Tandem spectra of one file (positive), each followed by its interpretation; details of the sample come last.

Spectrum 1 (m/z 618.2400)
148.0040 999
395.2554 302
520.2709 263 C26H43NNaO6S+ (H2O4S lost)
502.2603 211
484.2491 191
86.0965 180 C5H12N+
70.0654 178 C4H8N+
521.2740 84
503.2625 80
396.2582 80
538.2800 61 C26H45NNaO7S+ (SO3 lost)
72.0810 60 C4H10N+
120.0809 57 C8H10N+
337.2525 56
Annotation: [M+Na]+ of C26H45NO10S2; a weak lead is 3-Sulfocholyltaurine, CC(CCC(=O)NCCS(=O)(=O)O)C1CCC2C3C(O)CC4CC(OS(=O)(=O)O)CCC4(C)C3CC(O)C12C or something close to it. Class: Steroids and steroid derivatives. Estimated probability 0.51. tR 3.2 min.
Possible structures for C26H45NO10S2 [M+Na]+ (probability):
  3-Sulfocholyltaurine, CC(CCC(=O)NCCS(=O)(=O)O)C1CCC2C3C(O)CC4CC(OS(=O)(=O)O)CCC4(C)C3CC(O)C12C: 0.14
  CC(CCC(=O)NCCS(=O)(=O)O)C1CCC2C3C(OS(=O)(=O)O)CC4CC(O)CCC4(C)C3CC(O)C12C: 0.04
  something else: 0.82

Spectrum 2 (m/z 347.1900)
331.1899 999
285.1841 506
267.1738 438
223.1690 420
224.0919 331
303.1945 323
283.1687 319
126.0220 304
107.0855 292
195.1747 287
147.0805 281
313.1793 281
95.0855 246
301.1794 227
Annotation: Fragments with one fitting formula: 107.0855 C8H11+, 95.0855 C7H11+. No confident formula. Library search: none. tR 3.2 min.

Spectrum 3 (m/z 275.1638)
275.1634 999 C17H23O3+ (precursor)
147.0805 564 C10H11O+ (C7H12O2 lost)
229.1587 427 C16H21O+ (CH2O2 lost)
95.0855 280 C7H11+ (C10H12O3 lost)
107.0492 247 C7H7O+ (C10H16O2 lost)
109.1012 224 C8H13+ (C9H10O3 lost)
173.0962 206 C12H13O+ (C5H10O2 lost)
121.1013 171 C9H13+ (C8H10O3 lost)
133.0649 159 C9H9O+ (C8H14O2 lost)
159.0803 154 C11H11O+ (C6H12O2 lost)
81.0699 135 C6H9+ (C11H14O3 lost)
211.1480 128 C16H19+ (CH2O2 + H2O lost)
145.1013 111 C11H13+ (C6H10O3 lost)
107.0856 105 C8H11+ (C9H12O3 lost)
Annotation: [M+H]+ of C17H22O3; best candidate, uncertain: Podocarpic acid, CC1(C(=O)O)CCCC2(C)c3cc(O)ccc3CCC12. Class: Prenol lipids. Estimated probability 0.55. tR 3.2 min.
Possible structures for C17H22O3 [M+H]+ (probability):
  Podocarpic acid, CC1(C(=O)O)CCCC2(C)c3cc(O)ccc3CCC12: 0.55
  13-Hydroxy-8,11,13-podocarpatrien-18-oic acid, CC1(C(=O)O)CCCC2(C)c3ccc(O)cc3CCC12: 0.16
  something else: 0.29

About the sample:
Organism: Mus musculus
MS platform: Q Exactive
Preparation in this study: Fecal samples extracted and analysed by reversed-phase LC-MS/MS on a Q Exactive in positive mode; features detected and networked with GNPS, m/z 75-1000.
Treatment: air (control)
Material: feces
Method: RPLC positive mode Q Exactive
Health: healthy
Medium: high-fat diet
Time: age 14 weeks
Genotype: Ldlr knockout
Title: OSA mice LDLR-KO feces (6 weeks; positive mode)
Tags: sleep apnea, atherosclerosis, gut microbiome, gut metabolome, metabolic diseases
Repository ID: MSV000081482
